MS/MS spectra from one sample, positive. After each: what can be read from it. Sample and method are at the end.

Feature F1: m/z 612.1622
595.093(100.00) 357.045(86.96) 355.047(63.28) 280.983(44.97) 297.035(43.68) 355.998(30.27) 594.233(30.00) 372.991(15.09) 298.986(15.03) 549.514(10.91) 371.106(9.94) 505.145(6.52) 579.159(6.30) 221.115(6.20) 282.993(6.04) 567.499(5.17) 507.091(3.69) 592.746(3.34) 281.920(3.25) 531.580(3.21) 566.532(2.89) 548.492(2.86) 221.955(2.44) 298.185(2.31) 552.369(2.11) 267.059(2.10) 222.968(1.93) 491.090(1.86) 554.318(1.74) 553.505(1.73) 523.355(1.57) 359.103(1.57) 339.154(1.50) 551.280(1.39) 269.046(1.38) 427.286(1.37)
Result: Reads as siloxane background ion. A better scan would help confirm this. (p = 0.93). Eluted at 2390 s.

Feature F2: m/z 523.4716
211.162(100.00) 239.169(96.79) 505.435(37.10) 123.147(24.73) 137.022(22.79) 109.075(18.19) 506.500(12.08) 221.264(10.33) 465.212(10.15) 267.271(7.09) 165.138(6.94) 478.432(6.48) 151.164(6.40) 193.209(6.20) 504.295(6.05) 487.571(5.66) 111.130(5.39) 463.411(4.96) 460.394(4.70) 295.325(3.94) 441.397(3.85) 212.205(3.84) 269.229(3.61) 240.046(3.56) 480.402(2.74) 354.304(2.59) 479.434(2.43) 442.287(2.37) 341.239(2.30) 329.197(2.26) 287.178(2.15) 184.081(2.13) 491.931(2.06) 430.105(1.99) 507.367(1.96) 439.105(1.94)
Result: Ion formula C33H63O4+; adduct and structure open. A better scan would help confirm this. Eluted at 2391 s.

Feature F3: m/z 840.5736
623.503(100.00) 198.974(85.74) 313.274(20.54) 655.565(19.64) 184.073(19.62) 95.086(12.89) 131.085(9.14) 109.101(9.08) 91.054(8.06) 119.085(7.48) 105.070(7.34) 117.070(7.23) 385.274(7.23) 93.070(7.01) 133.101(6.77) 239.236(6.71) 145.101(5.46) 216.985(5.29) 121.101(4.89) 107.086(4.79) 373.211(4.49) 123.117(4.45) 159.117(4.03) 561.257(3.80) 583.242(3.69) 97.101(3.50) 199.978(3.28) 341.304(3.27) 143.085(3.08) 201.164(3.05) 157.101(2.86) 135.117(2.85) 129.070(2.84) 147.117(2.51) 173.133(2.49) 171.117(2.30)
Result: Assigned ions: 655.565 C43H75O4+, 313.274 C19H37O3+, 184.073 C5H15NO4P+, 95.086 C7H11+. Tentative composition C46H83NO10P+. (p = 0.66). Eluted at 2417 s.

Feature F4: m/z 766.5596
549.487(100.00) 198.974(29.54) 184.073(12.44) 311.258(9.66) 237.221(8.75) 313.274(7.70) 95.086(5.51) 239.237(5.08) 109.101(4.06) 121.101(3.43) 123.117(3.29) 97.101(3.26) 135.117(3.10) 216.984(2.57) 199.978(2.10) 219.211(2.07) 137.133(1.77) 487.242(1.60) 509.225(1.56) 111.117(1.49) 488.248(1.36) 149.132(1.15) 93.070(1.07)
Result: Fragment formulas: 549.487 C35H65O4+, 311.258 C19H35O3+, 237.221 C16H29O+, 184.073 C5H15NO4P+. Tentative composition C40H81NO10P+. (p = 0.54). Eluted at 2418 s.

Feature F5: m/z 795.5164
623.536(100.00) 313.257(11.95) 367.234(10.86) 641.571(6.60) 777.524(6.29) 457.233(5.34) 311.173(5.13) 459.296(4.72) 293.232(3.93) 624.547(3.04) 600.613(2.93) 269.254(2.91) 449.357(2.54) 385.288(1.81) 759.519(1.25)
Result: Ion formula C44H76O10P+; adduct and structure open. A better scan would help confirm this. Eluted at 2425 s.

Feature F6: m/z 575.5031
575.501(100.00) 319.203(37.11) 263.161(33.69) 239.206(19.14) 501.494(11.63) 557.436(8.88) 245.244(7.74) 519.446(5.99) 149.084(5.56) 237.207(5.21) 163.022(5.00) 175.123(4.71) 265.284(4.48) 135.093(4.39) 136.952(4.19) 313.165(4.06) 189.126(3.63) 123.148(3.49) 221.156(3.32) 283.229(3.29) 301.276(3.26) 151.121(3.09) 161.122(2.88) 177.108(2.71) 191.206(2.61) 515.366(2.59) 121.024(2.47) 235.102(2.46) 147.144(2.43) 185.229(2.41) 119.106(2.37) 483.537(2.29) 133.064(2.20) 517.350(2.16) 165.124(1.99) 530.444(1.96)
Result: Ion formula C37H67O4+; adduct and structure open. A better scan would help confirm this. Much of the strong signal is not assigned to this ion. Eluted at 2427 s.

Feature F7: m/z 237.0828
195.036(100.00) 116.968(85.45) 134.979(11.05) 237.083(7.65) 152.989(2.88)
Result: Reads as calcium adduct ion (CaC8H21O3S+). (p = 0.93). Eluted at 2439 s.

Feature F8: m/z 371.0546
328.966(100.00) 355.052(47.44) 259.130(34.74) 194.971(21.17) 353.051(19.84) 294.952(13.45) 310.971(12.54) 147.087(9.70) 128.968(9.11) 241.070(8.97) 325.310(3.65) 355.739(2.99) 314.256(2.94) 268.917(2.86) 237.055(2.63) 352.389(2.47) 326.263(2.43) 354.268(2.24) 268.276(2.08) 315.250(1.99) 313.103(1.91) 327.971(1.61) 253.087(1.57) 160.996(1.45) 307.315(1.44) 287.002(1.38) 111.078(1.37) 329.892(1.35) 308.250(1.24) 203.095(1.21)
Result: Reads as metal adduct ion. A better scan would help confirm this. (p = 0.75). Eluted at 2449 s.

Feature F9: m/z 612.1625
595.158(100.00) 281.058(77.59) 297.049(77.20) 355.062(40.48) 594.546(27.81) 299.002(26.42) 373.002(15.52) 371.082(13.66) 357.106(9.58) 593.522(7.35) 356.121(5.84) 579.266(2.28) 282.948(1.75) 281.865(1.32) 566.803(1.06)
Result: Reads as siloxane background ion. A better scan would help confirm this. (p = 0.93). Eluted at 2455 s.

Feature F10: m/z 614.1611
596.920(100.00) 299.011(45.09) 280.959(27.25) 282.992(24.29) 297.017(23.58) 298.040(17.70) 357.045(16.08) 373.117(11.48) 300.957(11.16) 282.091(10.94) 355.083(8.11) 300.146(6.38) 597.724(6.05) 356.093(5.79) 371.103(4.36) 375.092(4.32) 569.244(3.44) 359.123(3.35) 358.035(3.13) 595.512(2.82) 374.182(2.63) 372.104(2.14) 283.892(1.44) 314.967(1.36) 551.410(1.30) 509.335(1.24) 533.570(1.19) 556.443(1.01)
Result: Reads as siloxane background ion. A better scan would help confirm this. (p = 0.93). Eluted at 2457 s.

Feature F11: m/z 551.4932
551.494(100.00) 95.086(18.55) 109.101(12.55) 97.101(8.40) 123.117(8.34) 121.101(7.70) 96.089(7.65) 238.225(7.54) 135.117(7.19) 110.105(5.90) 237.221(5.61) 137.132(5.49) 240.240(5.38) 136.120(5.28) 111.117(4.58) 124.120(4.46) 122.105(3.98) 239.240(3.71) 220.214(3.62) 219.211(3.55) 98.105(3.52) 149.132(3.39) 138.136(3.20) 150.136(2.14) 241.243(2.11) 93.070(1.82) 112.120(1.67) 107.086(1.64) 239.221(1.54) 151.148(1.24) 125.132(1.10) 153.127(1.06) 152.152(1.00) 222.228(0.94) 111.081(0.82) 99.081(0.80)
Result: Candidate ion formulas, none certain: C37H63N2O+ (55% of fragment height). Low-mass fragments fit 137.132 C10H17+, 135.117 C10H15+, 123.117 C9H15+, 121.101 C9H13+, 111.117 C8H15+, 109.101 C8H13+, 97.101 C7H13+, 95.086 C7H11+. Eluted at 2457 s.

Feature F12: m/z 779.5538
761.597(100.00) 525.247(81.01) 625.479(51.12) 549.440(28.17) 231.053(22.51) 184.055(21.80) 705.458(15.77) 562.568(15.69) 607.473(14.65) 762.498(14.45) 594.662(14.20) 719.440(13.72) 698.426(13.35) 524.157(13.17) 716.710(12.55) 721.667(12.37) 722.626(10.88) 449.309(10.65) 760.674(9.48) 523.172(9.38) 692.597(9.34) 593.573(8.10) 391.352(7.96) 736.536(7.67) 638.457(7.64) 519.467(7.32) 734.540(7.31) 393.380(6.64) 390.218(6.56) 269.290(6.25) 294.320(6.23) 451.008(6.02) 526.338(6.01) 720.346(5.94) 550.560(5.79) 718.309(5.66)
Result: Main product ions: 607.473 C33H68O7P+, 231.053 C8H12N2O4P+. Tentative composition C40H80N2O10P+. Much of the strong signal is not assigned to this ion. Eluted at 2461 s.

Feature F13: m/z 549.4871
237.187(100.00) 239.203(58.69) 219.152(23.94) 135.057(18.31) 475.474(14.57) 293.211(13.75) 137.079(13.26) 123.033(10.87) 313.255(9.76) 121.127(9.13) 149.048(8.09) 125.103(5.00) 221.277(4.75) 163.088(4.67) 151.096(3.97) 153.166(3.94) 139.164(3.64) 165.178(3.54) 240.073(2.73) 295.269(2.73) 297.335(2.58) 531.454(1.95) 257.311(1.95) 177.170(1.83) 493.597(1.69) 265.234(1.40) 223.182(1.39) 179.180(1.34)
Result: Ion formula C35H65O4+; adduct and structure open. A better scan would help confirm this. Eluted at 2468 s.

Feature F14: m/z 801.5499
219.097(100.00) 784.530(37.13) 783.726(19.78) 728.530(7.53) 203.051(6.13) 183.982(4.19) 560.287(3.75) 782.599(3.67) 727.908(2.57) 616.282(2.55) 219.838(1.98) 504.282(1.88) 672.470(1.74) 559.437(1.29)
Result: Likely formula C48H69N3O6 ([M+NH4]+, ion C48H73N4O6+). This ion alone may not settle the call. (p = 0.73). Eluted at 2469 s.

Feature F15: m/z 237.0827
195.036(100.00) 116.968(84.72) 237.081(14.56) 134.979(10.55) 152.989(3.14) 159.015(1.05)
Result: Reads as calcium adduct ion (CaC8H21O3S+). (p = 0.93). Eluted at 2501 s.

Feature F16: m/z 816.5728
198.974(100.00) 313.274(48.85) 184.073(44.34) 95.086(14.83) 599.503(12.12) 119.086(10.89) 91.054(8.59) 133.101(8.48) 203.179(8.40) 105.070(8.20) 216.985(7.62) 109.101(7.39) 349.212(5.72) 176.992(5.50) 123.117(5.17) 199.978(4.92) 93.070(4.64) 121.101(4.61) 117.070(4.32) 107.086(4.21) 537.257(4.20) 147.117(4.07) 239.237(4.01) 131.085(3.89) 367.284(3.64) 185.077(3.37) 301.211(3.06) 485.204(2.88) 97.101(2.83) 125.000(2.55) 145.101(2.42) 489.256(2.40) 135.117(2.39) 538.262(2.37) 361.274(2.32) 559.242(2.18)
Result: Low-mass fragments fit 133.101 C10H13+, 123.117 C9H15+, 119.086 C9H11+, 109.101 C8H13+, 105.070 C8H9+, 95.086 C7H11+, 91.054 C7H7+. Eluted at 2503 s.

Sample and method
Sample origin: Mus musculus
Mass spectrometer: LTQ Orbitrap Velos Pro
Method: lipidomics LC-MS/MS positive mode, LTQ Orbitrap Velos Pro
Material: lung
Time: 1 days
Title: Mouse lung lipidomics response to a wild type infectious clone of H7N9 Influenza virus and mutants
